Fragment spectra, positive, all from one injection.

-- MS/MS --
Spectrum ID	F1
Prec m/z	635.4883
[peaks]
115.111=476 "C7H15O+"
116.116=80
117.091=375 "C6H13O2+"
173.154=999 "C10H21O2+"
174.156=114
175.134=138
231.197=207 "C13H27O3+"
233.174=205 "C12H25O4+"
255.157=117
289.237=70 "C16H33O4+"
311.220=147 "C18H31O4+"
313.198=64
369.261=148 "C21H37O5+"
371.240=182
387.271=99
427.300=130
429.282=172
430.286=63
445.312=93
485.346=122 "C27H49O7+"
487.325=119
505.335=61
543.383=54
563.372=115
619.437=57
621.419=65
633.436=104
Tentative composition C38H67O7+. This scan alone may not settle the call. Confidence 0.85. It comes off at 8.7 min.

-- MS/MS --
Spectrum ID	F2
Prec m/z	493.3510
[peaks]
109.101=99 "C8H13+"
127.112=384 "C8H15O+"
128.115=27
327.253=975 "C19H35O4+"
328.257=228
329.259=71
349.235=455 "C19H34NaO4+"
350.238=79
493.350=999 "precursor"
Tentative composition C27H50NaO6+. It comes off at 8.7 min.

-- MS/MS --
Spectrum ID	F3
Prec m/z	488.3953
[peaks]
109.102=70 "C8H13+"
127.112=354 "C8H15O+"
128.115=28
201.149=38
327.253=999 "C19H35O4+"
328.257=204
329.259=30
Tentative composition C27H54NO6+. It comes off at 8.7 min.

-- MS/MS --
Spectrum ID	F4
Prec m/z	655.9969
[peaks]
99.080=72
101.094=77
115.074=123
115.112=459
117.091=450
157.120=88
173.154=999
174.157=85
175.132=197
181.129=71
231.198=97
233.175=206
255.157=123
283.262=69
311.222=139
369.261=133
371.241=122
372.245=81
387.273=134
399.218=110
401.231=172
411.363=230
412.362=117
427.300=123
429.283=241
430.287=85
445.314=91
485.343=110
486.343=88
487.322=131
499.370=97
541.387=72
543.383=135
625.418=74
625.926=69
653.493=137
By mass alone: 173.154 C10H21O2+, 117.091 C6H13O2+. It comes off at 8.9 min.

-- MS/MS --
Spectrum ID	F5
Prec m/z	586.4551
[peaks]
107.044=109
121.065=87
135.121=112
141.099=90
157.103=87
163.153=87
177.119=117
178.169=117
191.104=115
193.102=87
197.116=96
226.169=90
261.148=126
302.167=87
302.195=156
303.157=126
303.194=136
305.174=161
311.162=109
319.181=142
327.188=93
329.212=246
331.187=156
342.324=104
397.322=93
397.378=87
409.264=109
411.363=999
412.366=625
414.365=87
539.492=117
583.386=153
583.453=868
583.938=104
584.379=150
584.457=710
Tentative composition C37H61O5+. What was isolated is the M+1 isotope of that ion. It comes off at 8.9 min.

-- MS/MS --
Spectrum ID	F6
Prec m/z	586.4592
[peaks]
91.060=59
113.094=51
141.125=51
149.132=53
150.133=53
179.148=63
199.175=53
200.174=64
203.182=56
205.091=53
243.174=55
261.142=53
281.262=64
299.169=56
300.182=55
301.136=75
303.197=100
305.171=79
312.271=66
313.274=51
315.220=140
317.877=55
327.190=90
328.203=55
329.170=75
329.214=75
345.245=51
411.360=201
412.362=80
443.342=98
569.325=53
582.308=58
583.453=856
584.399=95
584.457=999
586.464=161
Tentative composition C40H60NO2+. This scan alone may not settle the call. Much of the strong signal is not assigned to this ion. It comes off at 9.0 min.

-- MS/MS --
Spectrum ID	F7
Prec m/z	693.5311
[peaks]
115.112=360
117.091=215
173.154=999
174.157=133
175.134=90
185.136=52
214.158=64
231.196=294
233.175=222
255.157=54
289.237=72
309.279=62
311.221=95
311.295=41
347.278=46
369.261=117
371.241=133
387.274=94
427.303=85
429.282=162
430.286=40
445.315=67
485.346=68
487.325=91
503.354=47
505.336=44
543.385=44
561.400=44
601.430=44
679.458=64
Candidate ion formulas, none certain: C41H73O8+ (82% of fragment height). If right, neutral C41H72O8, [M+H]+. Assuming C41H73O8+: fragment formulas: 487.325 C26H47O8+, 485.346 C27H49O7+, 445.315 C24H45O7+, 427.303 C24H43O6+, 387.274 C21H39O6+, 371.241 C20H35O6+, 347.278 C19H39O5+, 311.295 C20H39O2+, 311.221 C18H31O4+, 309.279 C20H37O2+, 289.237 C16H33O4+, 233.175 C12H25O4+, 231.196 C13H27O3+, 175.134 C9H19O3+, 173.154 C10H21O2+, 117.091 C6H13O2+, 115.112 C7H15O+. It comes off at 9.0 min.

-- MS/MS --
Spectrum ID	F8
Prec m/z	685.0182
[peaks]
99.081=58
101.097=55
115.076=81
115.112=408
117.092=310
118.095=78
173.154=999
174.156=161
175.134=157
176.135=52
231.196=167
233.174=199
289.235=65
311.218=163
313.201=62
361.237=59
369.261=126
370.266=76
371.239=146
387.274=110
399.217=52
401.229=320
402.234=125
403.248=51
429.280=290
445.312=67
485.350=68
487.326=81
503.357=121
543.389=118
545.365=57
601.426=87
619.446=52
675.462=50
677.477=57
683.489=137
By mass alone: 173.154 C10H21O2+, 117.092 C6H13O2+, 115.076 C6H11O2+. It comes off at 9.0 min.

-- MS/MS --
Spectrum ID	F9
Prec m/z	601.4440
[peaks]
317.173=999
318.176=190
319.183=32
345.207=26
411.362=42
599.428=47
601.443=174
Tentative composition C37H61O6+. This scan alone may not settle the call. It comes off at 9.0 min.

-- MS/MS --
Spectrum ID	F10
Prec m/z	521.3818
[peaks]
95.085=33 "C7H11+"
109.102=38 "C8H13+"
127.112=214 "C8H15O+"
128.116=24
155.144=105 "C10H19O+"
156.149=20
327.253=417
328.256=79
330.260=13
349.235=154 "C19H34NaO4+"
350.241=27
355.285=560 "C21H39O4+"
356.288=123
357.290=28
377.265=268 "C21H38NaO4+"
378.269=67
521.382=999 "precursor"
Tentative composition C29H54NaO6+. It comes off at 9.1 min.

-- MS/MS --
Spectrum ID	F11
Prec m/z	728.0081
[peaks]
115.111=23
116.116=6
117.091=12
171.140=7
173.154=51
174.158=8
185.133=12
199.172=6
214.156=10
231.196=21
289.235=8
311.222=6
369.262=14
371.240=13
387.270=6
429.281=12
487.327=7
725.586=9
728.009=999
By mass alone: 173.154 C10H21O2+, 117.091 C6H13O2+. It comes off at 9.1 min.

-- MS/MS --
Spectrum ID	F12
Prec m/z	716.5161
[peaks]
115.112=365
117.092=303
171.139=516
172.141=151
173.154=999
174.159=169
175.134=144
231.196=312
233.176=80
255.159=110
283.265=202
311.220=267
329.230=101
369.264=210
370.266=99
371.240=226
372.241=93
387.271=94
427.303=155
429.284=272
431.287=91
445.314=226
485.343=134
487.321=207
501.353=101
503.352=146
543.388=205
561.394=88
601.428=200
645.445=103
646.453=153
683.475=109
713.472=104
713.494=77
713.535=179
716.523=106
By mass alone: 171.139 C10H19O2+, 117.092 C6H13O2+, 115.112 C7H15O+. It comes off at 9.2 min.

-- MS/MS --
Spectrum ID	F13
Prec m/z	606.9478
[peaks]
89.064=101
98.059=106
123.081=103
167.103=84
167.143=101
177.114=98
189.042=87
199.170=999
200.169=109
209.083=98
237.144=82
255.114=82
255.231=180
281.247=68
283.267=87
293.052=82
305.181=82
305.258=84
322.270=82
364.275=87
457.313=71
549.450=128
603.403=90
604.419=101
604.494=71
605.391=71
By mass alone: 167.143 C11H19O+, 123.081 C8H11O+. It comes off at 9.8 min.

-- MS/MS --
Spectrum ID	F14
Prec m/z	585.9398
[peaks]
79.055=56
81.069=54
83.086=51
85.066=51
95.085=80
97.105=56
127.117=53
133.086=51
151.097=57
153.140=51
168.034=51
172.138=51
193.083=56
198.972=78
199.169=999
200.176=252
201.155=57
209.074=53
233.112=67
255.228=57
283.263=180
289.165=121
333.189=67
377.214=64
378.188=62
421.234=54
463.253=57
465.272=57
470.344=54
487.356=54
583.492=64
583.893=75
By mass alone: 95.085 C7H11+, 85.066 C5H9O+, 83.086 C6H11+, 81.069 C6H9+, 79.055 C6H7+. It comes off at 9.8 min.

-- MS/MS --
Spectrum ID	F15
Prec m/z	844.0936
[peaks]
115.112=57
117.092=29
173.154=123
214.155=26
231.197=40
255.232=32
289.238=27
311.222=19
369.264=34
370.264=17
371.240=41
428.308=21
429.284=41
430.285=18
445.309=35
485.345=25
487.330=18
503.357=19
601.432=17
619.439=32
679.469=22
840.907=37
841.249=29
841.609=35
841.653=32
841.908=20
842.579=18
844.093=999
By mass alone: 117.092 C6H13O2+, 115.112 C7H15O+. It comes off at 9.8 min.

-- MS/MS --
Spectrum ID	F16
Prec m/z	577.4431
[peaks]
81.071=36 "C6H9+"
81.087=46
95.089=51
101.072=46
138.139=49
155.142=454
156.149=39
163.149=46 "C12H19+"
193.989=53
196.142=47
209.079=31
247.162=42
254.240=50
257.183=45
281.055=47
282.280=36
295.897=36
307.158=33
320.260=43
355.288=32
383.315=807
384.317=230
405.298=456 "C23H42NaO4+"
406.303=145
406.372=43
575.411=29
575.456=31
575.486=49
577.441=999 "precursor"
Tentative composition C33H62NaO6+. It comes off at 9.9 min.

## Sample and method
Organism: Homo sapiens
Mass spectrometer: maXis
Extract: methanol 100%
Method: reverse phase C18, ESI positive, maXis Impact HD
Clinical group: transplant recipients, chronic illness
Time: lab visit
Treatment: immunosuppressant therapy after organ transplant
Side: Left
Material: face skin swab
Project: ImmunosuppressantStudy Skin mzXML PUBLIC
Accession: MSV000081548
